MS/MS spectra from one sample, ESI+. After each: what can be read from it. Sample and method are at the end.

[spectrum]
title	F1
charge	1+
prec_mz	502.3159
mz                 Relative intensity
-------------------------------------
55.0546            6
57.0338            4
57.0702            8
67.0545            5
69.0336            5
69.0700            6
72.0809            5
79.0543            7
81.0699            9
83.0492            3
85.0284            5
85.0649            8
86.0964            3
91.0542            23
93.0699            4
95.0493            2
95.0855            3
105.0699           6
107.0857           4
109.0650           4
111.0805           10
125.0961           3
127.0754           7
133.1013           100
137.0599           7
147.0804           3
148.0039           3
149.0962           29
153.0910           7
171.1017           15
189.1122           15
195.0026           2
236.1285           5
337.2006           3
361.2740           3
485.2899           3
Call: Likely CCCc1ccc(C2OC(C(O)CO)C3OC(c4ccc(CCC)cc4)OC(CCC)C3O2)cc1 (C29H40O6, [M+NH4]+). Likely class: Benzene and substituted derivatives. Confidence 0.80. Retention 3.2 min.
Candidates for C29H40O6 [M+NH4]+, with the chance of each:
  CCCc1ccc(C2OC(C(O)CO)C3OC(c4ccc(CCC)cc4)OC(CCC)C3O2)cc1: 0.80
  other: 0.20
Peak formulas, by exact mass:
  55.0546 C4H7+
  57.0338 C3H5O+
  57.0702 C4H9+
  67.0545 C5H7+
  69.0336 C4H5O+
  69.0700 C5H9+
  79.0543 C6H7+
  81.0699 C6H9+
  85.0284 C4H5O2+
  85.0649 C5H9O+
  91.0542 C7H7+ benzyl/tropylium
  93.0699 C7H9+
  105.0699 C8H9+
  107.0857 C8H11+
  109.0650 C7H9O+
  111.0805 C7H11O+
  127.0754 C7H11O2+
  133.1013 C10H13+
  137.0599 C8H9O2+
  149.0962 C10H13O+
  153.0910 C9H13O2+
  171.1017 C9H15O3+
  189.1122 C9H17O4+
  236.1285 C13H18NO3+

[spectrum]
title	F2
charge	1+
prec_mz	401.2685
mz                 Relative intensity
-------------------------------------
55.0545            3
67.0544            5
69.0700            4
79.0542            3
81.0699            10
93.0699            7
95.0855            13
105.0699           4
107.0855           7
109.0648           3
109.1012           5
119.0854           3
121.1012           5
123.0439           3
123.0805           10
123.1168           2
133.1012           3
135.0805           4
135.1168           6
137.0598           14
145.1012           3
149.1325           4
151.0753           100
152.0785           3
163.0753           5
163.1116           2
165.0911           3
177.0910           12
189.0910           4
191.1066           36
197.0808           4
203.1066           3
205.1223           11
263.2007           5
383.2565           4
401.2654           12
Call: Tentatively 11'-carboxy-gamma-tocotrienol, CC(=CCCC1(C)CCc2cc(O)c(C)c(C)c2O1)CCC=C(C)CCC(=O)O (C25H36O4, [M+H]+). Likely class: Prenol lipids. Confidence 0.56. Retention 3.0 min.
Candidates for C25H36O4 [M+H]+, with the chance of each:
  11'-carboxy-gamma-tocotrienol, CC(=CCCC1(C)CCc2cc(O)c(C)c(C)c2O1)CCC=C(C)CCC(=O)O: 0.56
  other: 0.44
Peak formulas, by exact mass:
  67.0544 C5H7+
  69.0700 C5H9+
  81.0699 C6H9+
  93.0699 C7H9+
  95.0855 C7H11+
  105.0699 C8H9+
  107.0855 C8H11+
  109.1012 C8H13+
  121.1012 C9H13+
  123.0805 C8H11O+
  135.0805 C9H11O+
  135.1168 C10H15+
  137.0598 C8H9O2+
  151.0753 C9H11O2+
  163.0753 C10H11O2+
  177.0910 C11H13O2+
  189.0910 C12H13O2+
  191.1066 C12H15O2+
  197.0808 C10H13O4+
  205.1223 C13H17O2+ loss of C12H20O2
  263.2007 C17H27O2+ loss of C8H10O2
  401.2654 C25H37O4+ (precursor)

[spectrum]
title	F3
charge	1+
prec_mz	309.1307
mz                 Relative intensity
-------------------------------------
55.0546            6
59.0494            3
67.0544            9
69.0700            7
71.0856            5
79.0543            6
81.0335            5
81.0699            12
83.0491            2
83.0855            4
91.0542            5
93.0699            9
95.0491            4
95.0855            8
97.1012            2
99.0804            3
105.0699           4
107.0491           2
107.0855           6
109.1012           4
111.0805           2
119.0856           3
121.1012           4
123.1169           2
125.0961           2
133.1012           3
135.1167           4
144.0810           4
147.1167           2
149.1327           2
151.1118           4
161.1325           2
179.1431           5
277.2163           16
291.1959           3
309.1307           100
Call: Tentative composition C14H22NaO6+. This scan alone may not settle the call. Confidence 0.71. Retention 3.2 min.
Peak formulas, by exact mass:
  55.0546 C4H7+
  59.0494 C3H7O+
  67.0544 C5H7+
  69.0700 C5H9+
  71.0856 C5H11+
  79.0543 C6H7+
  81.0335 C5H5O+
  81.0699 C6H9+
  83.0491 C5H7O+
  83.0855 C6H11+
  91.0542 C7H7+
  93.0699 C7H9+
  95.0491 C6H7O+
  95.0855 C7H11+
  97.1012 C7H13+
  99.0804 C6H11O+
  105.0699 C8H9+
  107.0491 C7H7O+
  107.0855 C8H11+
  109.1012 C8H13+
  111.0805 C7H11O+ loss of C7H11NaO5
  119.0856 C9H11+ loss of C5H11NaO6
  121.1012 C9H13+ loss of C5H9NaO6
  123.1169 C9H15+ loss of C5H7NaO6
  125.0961 C8H13O+ loss of C6H9NaO5
  133.1012 C10H13+ loss of C4H9NaO6
  135.1167 C10H15+ loss of C4H7NaO6
  147.1167 C11H15+ loss of C3H7NaO6
  149.1327 C11H17+ loss of C3H5NaO6
  151.1118 C10H15O+ loss of C4H7NaO5
  161.1325 C12H17+ loss of C2H5NaO6
  179.1431 C12H19O+ loss of C2H3NaO5
  309.1307 C14H22NaO6+ (precursor)

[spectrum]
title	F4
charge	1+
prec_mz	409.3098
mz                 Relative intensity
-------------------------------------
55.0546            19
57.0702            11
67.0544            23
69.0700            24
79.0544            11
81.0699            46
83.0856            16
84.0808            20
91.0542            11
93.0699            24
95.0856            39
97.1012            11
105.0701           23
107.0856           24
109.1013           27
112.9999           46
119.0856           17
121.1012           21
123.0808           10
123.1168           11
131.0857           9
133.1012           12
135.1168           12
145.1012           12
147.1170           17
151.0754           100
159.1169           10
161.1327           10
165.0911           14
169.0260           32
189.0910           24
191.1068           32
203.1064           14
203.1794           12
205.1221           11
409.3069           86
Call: Small ions: 161.1327 C12H17+, 159.1169 C12H15+, 147.1170 C11H15+, 145.1012 C11H13+, 135.1168 C10H15+, 133.1012 C10H13+, 131.0857 C10H11+, 123.1168 C9H15+, 123.0808 C8H11O+, 121.1012 C9H13+, 119.0856 C9H11+, 109.1013 C8H13+, 107.0856 C8H11+, 105.0701 C8H9+, 97.1012 C7H13+, 95.0856 C7H11+, 93.0699 C7H9+, 91.0542 C7H7+, 84.0808 C5H10N+, 83.0856 C6H11+, 81.0699 C6H9+, 79.0544 C6H7+, 69.0700 C5H9+, 67.0544 C5H7+, 57.0702 C4H9+, 55.0546 C4H7+. Retention 3.2 min.

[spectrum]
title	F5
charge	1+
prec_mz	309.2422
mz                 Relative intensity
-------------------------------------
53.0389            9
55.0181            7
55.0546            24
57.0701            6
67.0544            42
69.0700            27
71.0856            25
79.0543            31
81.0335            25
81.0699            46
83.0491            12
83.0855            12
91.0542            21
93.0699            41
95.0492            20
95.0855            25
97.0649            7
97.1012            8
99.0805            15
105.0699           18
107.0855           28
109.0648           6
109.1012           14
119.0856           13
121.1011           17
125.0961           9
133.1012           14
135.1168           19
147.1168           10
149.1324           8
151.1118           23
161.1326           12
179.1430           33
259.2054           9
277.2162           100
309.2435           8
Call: A weak lead: FA 18:3;O methyl ester, C19H32O3, [M+H]+. Confidence 0.63. Retention 3.2 min.
Peak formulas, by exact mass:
  53.0389 C4H5+
  55.0181 C3H3O+
  55.0546 C4H7+
  57.0701 C4H9+
  67.0544 C5H7+
  69.0700 C5H9+
  71.0856 C5H11+
  79.0543 C6H7+
  81.0335 C5H5O+
  81.0699 C6H9+
  83.0491 C5H7O+
  83.0855 C6H11+
  91.0542 C7H7+
  93.0699 C7H9+
  95.0492 C6H7O+
  95.0855 C7H11+
  97.0649 C6H9O+
  97.1012 C7H13+
  99.0805 C6H11O+
  105.0699 C8H9+
  107.0855 C8H11+
  109.0648 C7H9O+
  109.1012 C8H13+
  119.0856 C9H11+ loss of C10H22O3
  121.1011 C9H13+ loss of C10H20O3
  125.0961 C8H13O+ loss of C11H20O2
  133.1012 C10H13+ loss of C9H20O3
  135.1168 C10H15+ loss of C9H18O3
  147.1168 C11H15+ loss of C8H18O3
  149.1324 C11H17+ loss of C8H16O3
  151.1118 C10H15O+ loss of C9H18O2
  161.1326 C12H17+ loss of C7H16O3
  179.1430 C12H19O+ loss of C7H14O2
  259.2054 C18H27O+ loss of CH6O2
  277.2162 C18H29O2+ loss of CH4O
  309.2435 C19H33O3+ (precursor)

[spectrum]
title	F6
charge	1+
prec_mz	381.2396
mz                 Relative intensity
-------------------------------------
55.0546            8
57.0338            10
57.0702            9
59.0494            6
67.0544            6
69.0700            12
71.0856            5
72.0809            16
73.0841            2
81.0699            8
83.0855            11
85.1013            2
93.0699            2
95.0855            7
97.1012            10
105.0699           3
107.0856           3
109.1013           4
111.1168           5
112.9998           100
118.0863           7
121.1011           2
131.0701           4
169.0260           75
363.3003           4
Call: Tentative composition C18H38O6P+. This ion alone may not settle the call. Confidence 0.64. Retention 3.2 min.
Peak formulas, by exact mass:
  55.0546 C4H7+
  57.0338 C3H5O+
  57.0702 C4H9+
  59.0494 C3H7O+
  67.0544 C5H7+
  69.0700 C5H9+
  71.0856 C5H11+
  81.0699 C6H9+
  83.0855 C6H11+
  95.0855 C7H11+
  97.1012 C7H13+
  109.1013 C8H13+
  111.1168 C8H15+
  112.9998 CH6O4P+
  169.0260 C4H10O5P+

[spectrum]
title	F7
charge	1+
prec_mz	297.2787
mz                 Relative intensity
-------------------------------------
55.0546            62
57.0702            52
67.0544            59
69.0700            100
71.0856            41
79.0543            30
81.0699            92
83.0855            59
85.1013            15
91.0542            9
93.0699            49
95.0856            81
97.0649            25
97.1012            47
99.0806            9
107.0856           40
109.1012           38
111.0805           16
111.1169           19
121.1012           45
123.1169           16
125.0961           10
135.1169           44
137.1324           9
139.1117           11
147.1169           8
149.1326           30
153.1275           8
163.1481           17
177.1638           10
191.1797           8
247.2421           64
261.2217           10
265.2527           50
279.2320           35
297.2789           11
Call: A weak lead: FA 18:1 methyl ester, C19H36O2, [M+H]+. Confidence 0.65. Retention 3.2 min.
Peak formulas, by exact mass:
  55.0546 C4H7+
  57.0702 C4H9+
  67.0544 C5H7+
  69.0700 C5H9+
  71.0856 C5H11+
  79.0543 C6H7+
  81.0699 C6H9+
  83.0855 C6H11+
  85.1013 C6H13+
  91.0542 C7H7+
  93.0699 C7H9+
  95.0856 C7H11+
  97.0649 C6H9O+
  97.1012 C7H13+
  99.0806 C6H11O+ loss of C13H26O
  107.0856 C8H11+ loss of C11H26O2
  109.1012 C8H13+ loss of C11H24O2
  111.0805 C7H11O+ loss of C12H26O
  111.1169 C8H15+ loss of C11H22O2
  121.1012 C9H13+ loss of C10H24O2
  123.1169 C9H15+ loss of C10H22O2
  125.0961 C8H13O+ loss of C11H24O
  135.1169 C10H15+ loss of C9H22O2
  137.1324 C10H17+ loss of C9H20O2
  139.1117 C9H15O+ loss of C10H22O
  147.1169 C11H15+ loss of C8H22O2
  149.1326 C11H17+ loss of C8H20O2
  153.1275 C10H17O+ loss of C9H20O
  163.1481 C12H19+ loss of C7H18O2
  247.2421 C18H31+ loss of CH6O2
  265.2527 C18H33O+ loss of CH4O
  297.2789 C19H37O2+ (precursor)

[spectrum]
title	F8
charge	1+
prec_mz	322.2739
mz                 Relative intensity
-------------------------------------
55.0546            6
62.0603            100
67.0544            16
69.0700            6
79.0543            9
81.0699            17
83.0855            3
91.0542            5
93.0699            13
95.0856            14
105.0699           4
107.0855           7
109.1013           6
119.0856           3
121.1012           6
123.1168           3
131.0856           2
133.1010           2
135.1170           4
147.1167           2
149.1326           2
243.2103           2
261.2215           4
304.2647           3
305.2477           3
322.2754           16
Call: A weak lead: NAE 18:3, C20H35NO2, [M+H]+. Confidence 0.98. Retention 3.0 min.
Peak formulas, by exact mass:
  55.0546 C4H7+
  62.0603 C2H8NO+
  67.0544 C5H7+
  69.0700 C5H9+
  79.0543 C6H7+
  81.0699 C6H9+
  91.0542 C7H7+
  93.0699 C7H9+
  95.0856 C7H11+
  107.0855 C8H11+
  109.1013 C8H13+
  121.1012 C9H13+
  322.2754 C20H36NO2+ (precursor)

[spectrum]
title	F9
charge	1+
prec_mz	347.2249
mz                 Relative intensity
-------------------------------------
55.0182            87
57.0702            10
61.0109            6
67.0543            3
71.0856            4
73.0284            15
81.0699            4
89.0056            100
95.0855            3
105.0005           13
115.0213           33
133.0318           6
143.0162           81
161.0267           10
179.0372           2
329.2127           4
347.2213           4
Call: [M+H]+ of C18H34O4S; a weak lead is 3-(3-dodecoxy-3-oxopropyl)sulfanylpropanoic acid, CCCCCCCCCCCCOC(=O)CCSCCC(=O)O or something close to it. Likely class: Carboxylic acids and derivatives. Confidence 0.65. Retention 3.2 min.
Candidates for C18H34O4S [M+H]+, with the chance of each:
  3-(3-dodecoxy-3-oxopropyl)sulfanylpropanoic acid, CCCCCCCCCCCCOC(=O)CCSCCC(=O)O: 0.65
  other: 0.35
Peak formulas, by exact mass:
  55.0182 C3H3O+
  57.0702 C4H9+
  61.0109 C2H5S+
  71.0856 C5H11+
  73.0284 C3H5O2+
  89.0056 C3H5OS+
  105.0005 C3H5O2S+
  115.0213 C5H7OS+
  133.0318 C5H9O2S+
  143.0162 C6H7O2S+
  161.0267 C6H9O3S+ loss of C12H26O
  347.2213 C18H35O4S+ (precursor)

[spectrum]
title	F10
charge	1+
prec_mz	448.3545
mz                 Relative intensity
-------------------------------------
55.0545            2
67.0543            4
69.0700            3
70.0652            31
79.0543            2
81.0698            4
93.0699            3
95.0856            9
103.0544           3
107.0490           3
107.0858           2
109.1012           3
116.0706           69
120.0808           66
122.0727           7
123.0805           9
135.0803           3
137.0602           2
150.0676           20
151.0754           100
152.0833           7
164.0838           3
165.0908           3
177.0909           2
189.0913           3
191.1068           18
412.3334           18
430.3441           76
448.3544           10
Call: Neutral losses: H2O to 430.3441, 2 H2O to 412.3334. Formula candidates: C26H46N3O3+ (score 0.62, explains 100%). The first would be C26H45N3O3 as [M+H]+. Assuming C26H46N3O3+: peaks explained: 430.3441 C26H44N3O2+, 412.3334 C26H42N3O+, 191.1068 C12H15O2+, 151.0754 C9H11O2+, 123.0805 C8H11O+, 120.0808 C8H10N+, 116.0706 C5H10NO2+, 95.0856 C7H11+, 81.0698 C6H9+, 70.0652 C4H8N+, 67.0543 C5H7+. Retention 3.2 min.

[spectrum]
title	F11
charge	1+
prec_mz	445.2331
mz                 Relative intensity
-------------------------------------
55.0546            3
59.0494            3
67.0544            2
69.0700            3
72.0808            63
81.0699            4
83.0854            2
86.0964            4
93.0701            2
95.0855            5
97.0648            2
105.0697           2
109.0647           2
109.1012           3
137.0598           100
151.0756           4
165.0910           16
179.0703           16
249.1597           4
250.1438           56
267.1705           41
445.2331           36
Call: Tentatively JBIR-94, COc1cc(CCC(=O)NCCCCNC(=O)CCc2ccc(O)c(OC)c2)ccc1O (C24H32N2O6, [M+H]+). Likely class: Phenols. Confidence 0.66. Retention 3.2 min.
Candidates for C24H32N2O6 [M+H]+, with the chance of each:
  JBIR-94, COc1cc(CCC(=O)NCCCCNC(=O)CCc2ccc(O)c(OC)c2)ccc1O: 0.66
  other: 0.34
Peak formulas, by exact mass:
  72.0808 C4H10N+
  81.0699 C6H9+
  95.0855 C7H11+
  137.0598 C8H9O2+
  151.0756 C9H11O2+
  165.0910 C10H13O2+
  179.0703 C10H11O3+
  249.1597 C14H21N2O2+ loss of C10H12O4
  250.1438 C14H20NO3+ loss of C10H13NO3
  267.1705 C14H23N2O3+ loss of C10H10O3
  445.2331 C24H33N2O6+ (precursor)

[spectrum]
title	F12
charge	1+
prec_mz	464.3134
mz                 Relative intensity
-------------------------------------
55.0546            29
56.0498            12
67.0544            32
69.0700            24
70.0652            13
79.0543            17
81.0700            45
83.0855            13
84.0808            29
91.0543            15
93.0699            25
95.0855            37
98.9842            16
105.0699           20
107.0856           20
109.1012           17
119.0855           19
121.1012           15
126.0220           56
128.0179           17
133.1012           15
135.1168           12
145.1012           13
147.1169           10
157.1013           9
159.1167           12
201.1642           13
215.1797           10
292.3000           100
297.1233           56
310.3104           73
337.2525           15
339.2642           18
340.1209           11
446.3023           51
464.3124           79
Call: Likely the lipid LPE O-18:2 (C23H46NO6P, [M+H]+). Confidence 0.82. Retention 3.0 min.
Peak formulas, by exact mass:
  55.0546 C4H7+
  56.0498 C3H6N+
  67.0544 C5H7+
  69.0700 C5H9+
  70.0652 C4H8N+
  79.0543 C6H7+
  81.0700 C6H9+
  83.0855 C6H11+
  84.0808 C5H10N+
  91.0543 C7H7+
  93.0699 C7H9+
  95.0855 C7H11+
  98.9842 H4O4P+
  105.0699 C8H9+
  107.0856 C8H11+
  109.1012 C8H13+
  119.0855 C9H11+
  121.1012 C9H13+
  133.1012 C10H13+
  135.1168 C10H15+
  145.1012 C11H13+
  147.1169 C11H15+
  157.1013 C12H13+
  159.1167 C12H15+
  201.1642 C15H21+
  215.1797 C16H23+
  292.3000 C20H38N+ loss of C3H9O6P
  310.3104 C20H40NO+ loss of C3H7O5P
  446.3023 C23H45NO5P+ loss of H2O
  464.3124 C23H47NO6P+ (precursor)

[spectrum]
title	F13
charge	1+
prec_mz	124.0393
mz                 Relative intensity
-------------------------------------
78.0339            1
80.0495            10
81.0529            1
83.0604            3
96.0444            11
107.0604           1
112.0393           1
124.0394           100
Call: [M+H]+ of C6H5NO2; probably nicotinic acid, O=C(O)c1cccnc1 or a near isomer. Likely class: Pyridines and derivatives. Confidence 0.73. Retention 3.2 min.
Candidates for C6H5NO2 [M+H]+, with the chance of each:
  nicotinic acid, O=C(O)c1cccnc1: 0.37
  Isonicotinic acid, O=C(O)c1ccncc1: 0.07
  1,4-dihydrofuro[3,4-b]pyrrol-6-one, O=C1OCc2cc[nH]c21: 0.03
  other: 0.53
Peak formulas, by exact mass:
  78.0339 C5H4N+ loss of CH2O2
  80.0495 C5H6N+ loss of CO2
  96.0444 C5H6NO+ loss of CO
  124.0394 C6H6NO2+ (precursor)

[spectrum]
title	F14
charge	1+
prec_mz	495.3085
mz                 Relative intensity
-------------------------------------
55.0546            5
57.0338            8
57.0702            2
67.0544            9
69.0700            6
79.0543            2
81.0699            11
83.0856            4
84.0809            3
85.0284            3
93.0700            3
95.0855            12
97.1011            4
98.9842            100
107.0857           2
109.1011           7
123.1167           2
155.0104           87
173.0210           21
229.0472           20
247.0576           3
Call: C24H48O8P+; most likely C24H47O8P as [M+H]+. No structure assigned. Likely class: Glycerophospholipids. Confidence 0.99. Retention 3.3 min.
Peak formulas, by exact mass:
  55.0546 C4H7+
  57.0338 C3H5O+
  67.0544 C5H7+
  69.0700 C5H9+
  81.0699 C6H9+
  83.0856 C6H11+
  95.0855 C7H11+
  98.9842 H4O4P+
  109.1011 C8H13+
  155.0104 C3H8O5P+
  173.0210 C3H10O6P+
  229.0472 C6H14O7P+

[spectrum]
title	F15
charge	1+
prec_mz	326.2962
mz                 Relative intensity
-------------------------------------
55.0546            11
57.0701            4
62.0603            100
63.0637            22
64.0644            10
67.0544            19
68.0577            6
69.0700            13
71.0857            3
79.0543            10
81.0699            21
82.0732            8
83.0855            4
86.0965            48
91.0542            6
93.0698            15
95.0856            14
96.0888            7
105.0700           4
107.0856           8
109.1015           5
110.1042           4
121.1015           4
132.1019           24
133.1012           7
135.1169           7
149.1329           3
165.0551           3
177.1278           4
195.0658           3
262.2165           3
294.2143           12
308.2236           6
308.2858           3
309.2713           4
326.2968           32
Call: A weak lead: NAE 18:2, C20H37NO2, [M+H]+. What was isolated is the M+2 isotope of that ion. Confidence 0.59. Retention 3.1 min.

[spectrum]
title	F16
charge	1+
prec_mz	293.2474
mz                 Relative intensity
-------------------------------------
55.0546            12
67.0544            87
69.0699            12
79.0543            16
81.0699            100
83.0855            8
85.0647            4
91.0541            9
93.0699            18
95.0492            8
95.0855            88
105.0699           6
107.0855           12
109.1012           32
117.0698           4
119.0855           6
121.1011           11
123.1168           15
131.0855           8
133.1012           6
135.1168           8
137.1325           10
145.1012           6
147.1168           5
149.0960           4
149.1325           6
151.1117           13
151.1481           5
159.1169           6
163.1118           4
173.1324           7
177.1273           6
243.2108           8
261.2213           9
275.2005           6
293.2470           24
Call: A weak lead: FA 18:3 methyl ester, C19H32O2, [M+H]+. Confidence 0.59. Retention 3.1 min.
Peak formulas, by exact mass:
  55.0546 C4H7+
  67.0544 C5H7+
  69.0699 C5H9+
  79.0543 C6H7+
  81.0699 C6H9+
  83.0855 C6H11+
  85.0647 C5H9O+
  91.0541 C7H7+
  93.0699 C7H9+
  95.0492 C6H7O+ loss of C13H26O
  95.0855 C7H11+ loss of C12H22O2
  105.0699 C8H9+ loss of C11H24O2
  107.0855 C8H11+ loss of C11H22O2
  109.1012 C8H13+ loss of C11H20O2
  119.0855 C9H11+ loss of C10H22O2
  121.1011 C9H13+ loss of C10H20O2
  123.1168 C9H15+ loss of C10H18O2
  131.0855 C10H11+ loss of C9H22O2
  133.1012 C10H13+ loss of C9H20O2
  135.1168 C10H15+ loss of C9H18O2
  137.1325 C10H17+ loss of C9H16O2
  145.1012 C11H13+ loss of C8H20O2
  147.1168 C11H15+ loss of C8H18O2
  149.1325 C11H17+ loss of C8H16O2
  151.1117 C10H15O+ loss of C9H18O
  151.1481 C11H19+ loss of C8H14O2
  159.1169 C12H15+ loss of C7H18O2
  177.1273 C12H17O+ loss of C7H16O
  243.2108 C18H27+ loss of CH6O2
  261.2213 C18H29O+ loss of CH4O
  293.2470 C19H33O2+ (precursor)

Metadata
Source: Mus musculus
Instrument: Q Exactive
Sample metadata: method: reverse phase C8, positive ESI, Q Exactive Plus, ddMS2; material: colon contents; time: 12 days post infection; treatment: Trypanosoma cruzi infection
Study: Mice GIMap Large-Intestine Positive
